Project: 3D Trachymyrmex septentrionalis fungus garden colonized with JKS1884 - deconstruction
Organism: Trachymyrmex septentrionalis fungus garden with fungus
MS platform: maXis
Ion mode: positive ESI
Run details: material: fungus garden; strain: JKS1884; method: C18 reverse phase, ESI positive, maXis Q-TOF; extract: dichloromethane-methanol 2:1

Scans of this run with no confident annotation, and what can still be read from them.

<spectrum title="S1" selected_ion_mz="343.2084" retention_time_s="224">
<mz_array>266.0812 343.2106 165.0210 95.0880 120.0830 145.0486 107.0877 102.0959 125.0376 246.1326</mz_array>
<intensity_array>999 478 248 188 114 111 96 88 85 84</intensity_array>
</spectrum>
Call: Best ion formula, uncertain: C16H32NaO6+. This scan alone may not settle the call. Some main peaks are unassigned, so the spectrum may be mixed.

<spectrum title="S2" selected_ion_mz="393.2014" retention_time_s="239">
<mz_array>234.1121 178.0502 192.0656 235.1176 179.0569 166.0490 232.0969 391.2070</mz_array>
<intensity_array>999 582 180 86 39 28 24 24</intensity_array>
<assignment>"C13H16NO3+" "C9H8NO3+" "C10H10NO3+" "" "" "" "" ""</assignment>
</spectrum>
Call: Best ion formula, uncertain: C20H29N2O6+. (p = 0.66)

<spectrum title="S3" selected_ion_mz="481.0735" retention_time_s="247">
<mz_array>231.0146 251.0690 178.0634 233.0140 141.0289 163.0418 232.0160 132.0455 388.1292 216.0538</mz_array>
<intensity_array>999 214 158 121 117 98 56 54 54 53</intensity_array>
<assignment>"" "" "C10H10O3+•" "" "C5H5N2O3+" "" "" "C8H6NO+" "" ""</assignment>
</spectrum>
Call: C20H21N2O8S2+; most likely C20H20N2O8S2 as [M+H]+. No structure assigned. (p = 0.76).
Ranked candidates for C20H20N2O8S2 [M+H]+: Gliovirin, COc1ccc(C2SSC34CC56OC5C=CC(O)C6ON3C(=O)C2NC4=O)c(O)c1OC: 17%; COc1ccc(C2SC3NC(=O)C4(CC56OC5C=CC(O)C6ON4C3=O)S2)c(O)c1OC: 6%; not listed: 77%

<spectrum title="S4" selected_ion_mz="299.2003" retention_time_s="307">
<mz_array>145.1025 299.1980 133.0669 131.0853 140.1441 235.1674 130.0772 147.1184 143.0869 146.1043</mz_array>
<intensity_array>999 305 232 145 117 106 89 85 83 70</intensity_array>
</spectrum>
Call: C20H27O2+; most likely C20H26O2 as [M+H]+. No structure assigned.

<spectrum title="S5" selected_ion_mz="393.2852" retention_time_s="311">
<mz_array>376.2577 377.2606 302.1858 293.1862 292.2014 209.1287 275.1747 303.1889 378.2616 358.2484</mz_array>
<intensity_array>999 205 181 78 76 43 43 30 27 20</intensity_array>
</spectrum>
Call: Best ion formula, uncertain: C21H37N4O3+. This ion alone may not settle the call.

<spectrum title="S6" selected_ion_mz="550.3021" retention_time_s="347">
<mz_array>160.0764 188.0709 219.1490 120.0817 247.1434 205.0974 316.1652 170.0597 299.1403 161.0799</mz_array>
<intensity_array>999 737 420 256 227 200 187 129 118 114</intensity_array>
<assignment>"C10H10NO+" "C11H10NO2+" "C13H19N2O+" "C8H10N+" "" "C11H13N2O2+" "C17H22N3O3+" "C11H8NO+" "C17H19N2O3+" ""</assignment>
</spectrum>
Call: C30H40N5O5+; most likely C30H39N5O5 as [M+H]+. No structure assigned. (p = 0.81)

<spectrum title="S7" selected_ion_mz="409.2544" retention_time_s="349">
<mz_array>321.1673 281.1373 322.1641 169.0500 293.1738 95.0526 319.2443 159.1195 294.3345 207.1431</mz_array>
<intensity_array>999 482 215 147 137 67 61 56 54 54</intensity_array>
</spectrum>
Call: Ranked ion formulas (unconfirmed): C18H37N2O8+ 0.08.

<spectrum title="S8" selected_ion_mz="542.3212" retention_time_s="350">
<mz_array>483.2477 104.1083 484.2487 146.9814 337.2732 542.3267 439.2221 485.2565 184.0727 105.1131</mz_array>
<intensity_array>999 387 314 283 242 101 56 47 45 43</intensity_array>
<assignment>"C23H41NaO7P+ (C3H9N lost)" "" "" "C2H5NaO4P+" "" "C26H50NNaO7P+ (precursor)" "C21H37NaO6P+" "" "" ""</assignment>
</spectrum>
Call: C26H50NNaO7P+; most likely C26H50NO7P as [M+Na]+. No structure assigned. Likely class: Glycerophospholipids. (p = 0.97)

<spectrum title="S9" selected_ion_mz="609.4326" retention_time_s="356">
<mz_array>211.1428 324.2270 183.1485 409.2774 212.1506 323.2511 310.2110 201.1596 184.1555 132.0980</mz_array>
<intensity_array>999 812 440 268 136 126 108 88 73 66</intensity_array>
<assignment>"C9H17N5O+•" "" "" "C16H37N6O6+" "C9H18N5O+" "" "" "C10H21N2O2+" "C8H18N5+" ""</assignment>
</spectrum>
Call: C31H57N6O6+; most likely C31H56N6O6 as [M+H]+. No structure assigned. (p = 0.76).
Ranked candidates for C31H56N6O6 [M+H]+: CCC(C)C(NC(=O)C1CCCN1)C(=O)NC(CC(C)C)C(=O)NC(C)(C)C(=O)N1CCCC1C(=O)NC(CO)C(C)C: 12%; not listed: 88%

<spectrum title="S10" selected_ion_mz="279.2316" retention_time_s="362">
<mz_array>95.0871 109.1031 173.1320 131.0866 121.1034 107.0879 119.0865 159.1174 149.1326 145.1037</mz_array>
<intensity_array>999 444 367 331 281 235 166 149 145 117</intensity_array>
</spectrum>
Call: The ion is C18H31O2+. This scan alone may not settle the call. Some main peaks are unassigned, so the spectrum may be mixed.

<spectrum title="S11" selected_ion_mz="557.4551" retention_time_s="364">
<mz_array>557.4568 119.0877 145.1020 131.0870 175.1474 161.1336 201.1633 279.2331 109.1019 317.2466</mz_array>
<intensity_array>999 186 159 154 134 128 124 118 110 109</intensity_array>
<assignment>"C36H61O4+ (precursor)" "" "C11H13+" "" "" "C12H17+" "C15H21+" "C18H31O2+" "C8H13+" "C21H33O2+"</assignment>
</spectrum>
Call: The ion is C36H61O4+. This scan alone may not settle the call. (p = 0.94)

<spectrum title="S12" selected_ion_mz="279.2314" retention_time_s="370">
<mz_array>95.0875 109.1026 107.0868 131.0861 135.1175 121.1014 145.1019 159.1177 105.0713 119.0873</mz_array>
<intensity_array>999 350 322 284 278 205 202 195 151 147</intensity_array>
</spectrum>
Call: The ion is C18H31O2+. This scan alone may not settle the call.

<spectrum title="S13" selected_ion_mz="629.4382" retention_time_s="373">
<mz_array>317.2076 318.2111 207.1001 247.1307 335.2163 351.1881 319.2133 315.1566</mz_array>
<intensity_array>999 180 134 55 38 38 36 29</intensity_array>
<assignment>"C18H30NaO3+" "" "C10H16NaO3+" "C13H20NaO3+" "" "" "" ""</assignment>
</spectrum>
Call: Best ion formula, uncertain: C36H62NaO7+. This ion alone may not settle the call. (p = 0.87)

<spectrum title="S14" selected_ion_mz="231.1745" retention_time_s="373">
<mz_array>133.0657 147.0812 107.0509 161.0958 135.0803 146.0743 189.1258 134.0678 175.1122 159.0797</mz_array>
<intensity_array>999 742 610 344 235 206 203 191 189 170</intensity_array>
<assignment>"C9H9O+ (C7H14 lost)" "C10H11O+ (C6H12 lost)" "" "C11H13O+ (C5H10 lost)" "C9H11O+ (C7H12 lost)" "" "" "" "C12H15O+ (C4H8 lost)" ""</assignment>
</spectrum>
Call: Best ion formula, uncertain: C16H23O+. (p = 0.76)

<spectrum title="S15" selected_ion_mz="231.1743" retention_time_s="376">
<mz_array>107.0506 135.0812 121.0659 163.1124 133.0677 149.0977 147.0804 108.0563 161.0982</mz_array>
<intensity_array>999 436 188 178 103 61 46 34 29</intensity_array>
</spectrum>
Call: Best ion formula, uncertain: C16H23O+.

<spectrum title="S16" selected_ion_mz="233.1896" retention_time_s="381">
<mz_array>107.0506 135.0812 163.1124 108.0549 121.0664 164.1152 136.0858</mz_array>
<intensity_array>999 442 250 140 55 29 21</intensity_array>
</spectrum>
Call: Best ion formula, uncertain: C16H25O+. This scan alone may not settle the call.

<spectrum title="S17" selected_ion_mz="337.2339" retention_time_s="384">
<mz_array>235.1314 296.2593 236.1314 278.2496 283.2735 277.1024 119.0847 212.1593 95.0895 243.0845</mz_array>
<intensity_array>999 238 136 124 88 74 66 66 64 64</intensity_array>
<assignment>"C12H20NaO3+" "" "" "" "" "" "" "" "" ""</assignment>
</spectrum>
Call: [M+Na]+ of C18H34O4; best candidate, uncertain: Dibutyl sebacate, CCCCOC(=O)CCCCCCCCC(=O)OCCCC. (p = 0.57).
Ranked candidates for C18H34O4 [M+Na]+: Dibutyl sebacate, CCCCOC(=O)CCCCCCCCC(=O)OCCCC: 57%; not listed: 43%

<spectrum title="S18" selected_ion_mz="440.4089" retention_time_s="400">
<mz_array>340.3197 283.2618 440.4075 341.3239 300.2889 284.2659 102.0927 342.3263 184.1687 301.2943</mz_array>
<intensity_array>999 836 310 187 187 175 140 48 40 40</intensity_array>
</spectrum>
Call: The ion is C27H54NO3+. This scan alone may not settle the call.

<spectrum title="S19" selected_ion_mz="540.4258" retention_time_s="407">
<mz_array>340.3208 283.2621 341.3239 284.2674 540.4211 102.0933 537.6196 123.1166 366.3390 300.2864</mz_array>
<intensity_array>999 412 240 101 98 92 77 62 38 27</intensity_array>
<assignment>"C21H42NO2+" "C18H35O2+" "" "" "C31H58NO6+ (precursor)" "" "" "C9H15+" "" ""</assignment>
</spectrum>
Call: C31H58NO6+; most likely C31H57NO6 as [M+H]+. No structure assigned. Likely class: Fatty Acyls. (p = 0.81).
Ranked candidates for C31H57NO6 [M+H]+: CCCCCCCCCCCCCCCC(=O)OCCN1C(C)(C)CC(OC(=O)CCC(=O)O)CC1(C)C (in silico): 23%; not listed: 77%

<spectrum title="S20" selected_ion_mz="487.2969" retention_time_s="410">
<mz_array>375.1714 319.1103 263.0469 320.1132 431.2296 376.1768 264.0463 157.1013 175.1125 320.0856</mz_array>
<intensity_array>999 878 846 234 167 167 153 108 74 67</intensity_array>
<assignment>"C21H28O4P+" "C17H20O4P+" "C13H12O4P+" "" "" "" "" "C12H13+" "C12H15O+" ""</assignment>
</spectrum>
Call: [M+H]+ of C29H43O4P; best candidate, uncertain: CC(C)(C)c1cc2c(c(C(C)(C)C)c1)OP(=O)(O)Oc1c(cc(C(C)(C)C)cc1C(C)(C)C)C2. (p = 0.54).
Ranked candidates for C29H43O4P [M+H]+: CC(C)(C)c1cc2c(c(C(C)(C)C)c1)OP(=O)(O)Oc1c(cc(C(C)(C)C)cc1C(C)(C)C)C2: 54%; not listed: 46%

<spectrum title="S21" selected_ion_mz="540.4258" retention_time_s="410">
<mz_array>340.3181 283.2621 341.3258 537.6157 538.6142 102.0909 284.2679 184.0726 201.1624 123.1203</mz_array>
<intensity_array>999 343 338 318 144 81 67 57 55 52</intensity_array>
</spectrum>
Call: Best ion formula, uncertain: C31H58NO6+. This scan alone may not settle the call.

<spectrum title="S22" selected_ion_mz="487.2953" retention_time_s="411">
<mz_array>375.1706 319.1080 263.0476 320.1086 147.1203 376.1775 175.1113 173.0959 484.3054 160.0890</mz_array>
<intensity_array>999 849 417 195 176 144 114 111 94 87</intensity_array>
<assignment>"C21H28O4P+" "" "C13H12O4P+" "" "" "" "C12H15O+" "C12H13O+" "" ""</assignment>
</spectrum>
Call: C29H44O4P+; most likely C29H43O4P as [M+H]+. No structure assigned. (p = 0.82).
Ranked candidates for C29H43O4P [M+H]+: CC(C)(C)c1cc2c(c(C(C)(C)C)c1)OP(=O)(O)Oc1c(cc(C(C)(C)C)cc1C(C)(C)C)C2: 20%; not listed: 80%

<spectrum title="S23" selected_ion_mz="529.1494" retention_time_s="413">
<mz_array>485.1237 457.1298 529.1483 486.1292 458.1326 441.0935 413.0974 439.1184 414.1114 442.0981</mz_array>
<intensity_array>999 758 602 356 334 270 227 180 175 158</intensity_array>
<assignment>"C28H21O8+ (C2H4O lost)" "C27H21O7+ (C3H4O2 lost)" "C30H25O9+ (precursor)" "" "" "" "" "C27H19O6+ (C3H6O3 lost)" "C25H18O6+•" ""</assignment>
</spectrum>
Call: C30H25O9+; most likely C30H24O9 as [M+H]+. No structure assigned. This scan alone may not settle the call. (p = 0.83).
Ranked candidates: Chrysoaphin-sl-1, CC1OC(C)C2OC3=CC(=O)c4c(O)c5c6c7c8c9c(c(O)c1c2c9c3c47)C(=O)CC8(O)OC6C(C)OC5C as [M+H]+: 21%; xanthoaphin, CC1OC(C)C2OC3(O)CC(=O)c4c(O)c5c6c7c8c9c(c(O)c1c2c9c3c47)C(=O)CC8(O)OC6C(C)OC5C as [M+H-H2O]+: 10%; not listed: 69%

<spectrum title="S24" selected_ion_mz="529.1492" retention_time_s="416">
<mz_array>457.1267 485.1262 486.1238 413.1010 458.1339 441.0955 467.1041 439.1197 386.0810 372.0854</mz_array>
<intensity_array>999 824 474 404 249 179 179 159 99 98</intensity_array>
<assignment>"C27H21O7+ (C3H4O2 lost)" "C28H21O8+ (C2H4O lost)" "" "C25H17O6+" "" "C26H17O7+ (C4H8O2 lost)" "" "C27H19O6+ (C3H6O3 lost)" "" ""</assignment>
</spectrum>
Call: C30H25O9+; most likely C30H24O9 as [M+H]+. No structure assigned. This scan alone may not settle the call. (p = 0.71).
Ranked candidates: Chrysoaphin-sl-1, CC1OC(C)C2OC3=CC(=O)c4c(O)c5c6c7c8c9c(c(O)c1c2c9c3c47)C(=O)CC8(O)OC6C(C)OC5C as [M+H]+: 16%; xanthoaphin, CC1OC(C)C2OC3(O)CC(=O)c4c(O)c5c6c7c8c9c(c(O)c1c2c9c3c47)C(=O)CC8(O)OC6C(C)OC5C as [M+H-H2O]+: 8%; not listed: 76%

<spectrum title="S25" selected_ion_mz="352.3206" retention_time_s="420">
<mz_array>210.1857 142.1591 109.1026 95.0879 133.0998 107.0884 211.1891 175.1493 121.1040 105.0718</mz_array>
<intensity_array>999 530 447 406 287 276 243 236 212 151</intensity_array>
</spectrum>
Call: Best ion formula, uncertain: C22H42NO2+. This scan alone may not settle the call.

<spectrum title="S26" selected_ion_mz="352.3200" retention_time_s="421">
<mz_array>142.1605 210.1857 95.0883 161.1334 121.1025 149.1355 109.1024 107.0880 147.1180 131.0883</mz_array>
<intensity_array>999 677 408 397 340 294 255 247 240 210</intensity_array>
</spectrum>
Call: Best ion formula, uncertain: C22H42NO2+. This scan alone may not settle the call. Some main peaks are unassigned, so the spectrum may be mixed.

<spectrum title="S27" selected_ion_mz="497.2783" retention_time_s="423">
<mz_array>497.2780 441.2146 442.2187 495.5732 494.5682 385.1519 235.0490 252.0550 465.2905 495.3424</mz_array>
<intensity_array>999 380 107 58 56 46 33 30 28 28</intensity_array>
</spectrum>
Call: The ion is C28H43NaO4P+. This ion alone may not settle the call.

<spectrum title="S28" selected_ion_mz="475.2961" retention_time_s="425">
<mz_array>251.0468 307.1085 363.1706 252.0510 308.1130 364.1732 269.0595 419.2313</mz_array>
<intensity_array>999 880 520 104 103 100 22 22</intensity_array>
<assignment>"C12H12O4P+" "C16H20O4P+" "C20H28O4P+" "" "" "" "" ""</assignment>
</spectrum>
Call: C28H44O4P+; most likely C28H43O4P as [M+H]+. No structure assigned. Likely class: Organic phosphoric acids and derivatives. (p = 0.90).
Ranked candidates for C28H43O4P [M+H]+: bis(2,4-ditert-butylphenyl) hydrogen phosphate, CC(C)(C)c1ccc(OP(=O)(O)Oc2ccc(C(C)(C)C)cc2C(C)(C)C)c(C(C)(C)C)c1: 30%; bis(2,6-ditert-butylphenyl) hydrogen phosphate, CC(C)(C)c1cccc(C(C)(C)C)c1OP(=O)(O)Oc1c(C(C)(C)C)cccc1C(C)(C)C: 7%; CC(C)(C)CC(C)(C)c1ccc(OP(=O)(O)Oc2ccc(C(C)(C)CC(C)(C)C)cc2)cc1: 4%; bis(3,5-ditert-butylphenyl) hydrogen phosphate, CC(C)(C)c1cc(OP(=O)(O)Oc2cc(C(C)(C)C)cc(C(C)(C)C)c2)cc(C(C)(C)C)c1: 3%; not listed: 56%

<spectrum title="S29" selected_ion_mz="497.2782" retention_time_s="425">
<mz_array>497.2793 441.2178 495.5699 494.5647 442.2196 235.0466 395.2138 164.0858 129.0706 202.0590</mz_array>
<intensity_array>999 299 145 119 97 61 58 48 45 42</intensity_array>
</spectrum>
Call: The ion is C28H43NaO4P+. This ion alone may not settle the call.

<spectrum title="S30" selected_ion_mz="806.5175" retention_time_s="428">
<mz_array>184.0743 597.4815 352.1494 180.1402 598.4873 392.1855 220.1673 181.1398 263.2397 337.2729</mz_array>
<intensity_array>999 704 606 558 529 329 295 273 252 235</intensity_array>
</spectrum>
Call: Unknown.

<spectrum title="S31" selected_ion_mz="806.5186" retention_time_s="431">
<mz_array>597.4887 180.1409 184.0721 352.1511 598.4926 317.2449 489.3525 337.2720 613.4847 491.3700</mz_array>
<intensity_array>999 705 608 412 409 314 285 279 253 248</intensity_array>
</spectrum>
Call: Unknown.

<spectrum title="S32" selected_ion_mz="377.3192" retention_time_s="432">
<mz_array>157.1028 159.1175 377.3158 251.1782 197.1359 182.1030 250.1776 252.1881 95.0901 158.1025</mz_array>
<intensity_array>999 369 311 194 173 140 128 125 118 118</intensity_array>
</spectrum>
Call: C28H41+; most likely C28H44O2 as [M+H-2H2O]+. No structure assigned. Some main peaks are unassigned, so the spectrum may be mixed.

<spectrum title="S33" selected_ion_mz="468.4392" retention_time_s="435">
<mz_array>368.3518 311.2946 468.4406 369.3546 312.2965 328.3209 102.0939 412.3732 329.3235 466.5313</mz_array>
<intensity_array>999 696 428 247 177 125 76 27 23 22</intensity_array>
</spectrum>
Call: Ranked ion formulas (unconfirmed): C29H58NO3+ 0.84. Top candidate: [M+H]+ of C29H57NO3. Under C29H58NO3+: peaks explained: 368.3518 C23H46NO2+, 328.3209 C20H42NO2+, 311.2946 C20H39O2+.

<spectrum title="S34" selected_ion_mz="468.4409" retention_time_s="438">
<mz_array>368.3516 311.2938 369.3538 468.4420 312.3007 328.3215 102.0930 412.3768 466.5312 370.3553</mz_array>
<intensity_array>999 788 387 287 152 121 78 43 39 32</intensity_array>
<assignment>"C23H46NO2+" "C20H39O2+" "" "C29H58NO3+ (precursor)" "" "C20H42NO2+" "" "" "" ""</assignment>
</spectrum>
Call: [M+H]+ of C29H57NO3; a weak lead is CCCCCCCCCCCCCCCCCC(=O)OCCN1C(C)(C)CC(O)CC1(C)C or something close to it. Likely class: Fatty Acyls. (p = 0.62).
Ranked candidates for C29H57NO3 [M+H]+: CCCCCCCCCCCCCCCCCC(=O)OCCN1C(C)(C)CC(O)CC1(C)C: 62%; not listed: 38%
